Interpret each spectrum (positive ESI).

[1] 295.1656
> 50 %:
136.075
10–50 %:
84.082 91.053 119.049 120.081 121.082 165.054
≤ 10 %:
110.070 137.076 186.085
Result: [M+H]+ of C15H22N2O4; probably H-Tyr-Leu-OH, CC(C)CC(NC(=O)C(N)Cc1ccc(O)cc1)C(=O)O or a near isomer. Class: Carboxylic acids and derivatives. Confidence 0.86. Eluted at 1.6 min.
Fragment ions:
  m/z 91.053 C7H7+
  m/z 119.049 C8H7O+
  m/z 120.081 C8H10N+
  m/z 136.075 C8H10NO+
  m/z 165.054 C9H9O3+

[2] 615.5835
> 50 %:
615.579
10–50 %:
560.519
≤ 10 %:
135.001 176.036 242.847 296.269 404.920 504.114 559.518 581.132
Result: Best ion formula, uncertain: C38H76N2NaO2+. Another ion of the same compound would help confirm this. Eluted at 7.0 min.

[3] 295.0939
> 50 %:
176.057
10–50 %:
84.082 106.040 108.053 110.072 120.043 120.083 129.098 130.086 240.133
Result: Best ion formula, uncertain: C14H11N6O2+. Eluted at 2.9 min.

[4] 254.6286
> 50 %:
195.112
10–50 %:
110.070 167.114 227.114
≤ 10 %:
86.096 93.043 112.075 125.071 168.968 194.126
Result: Not annotated. Eluted at 0.8 min.

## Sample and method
Species: Staphylococcus aureus
Instrument: impact
Sample metadata: time: 1.50 h; method: positive polarity, MS2; strain: D592; medium: RPMI + 10% LB
Data set: U01 Untargeted tandem-MS-based metabolomics of multiple Staphylococcus aureus strains
MassIVE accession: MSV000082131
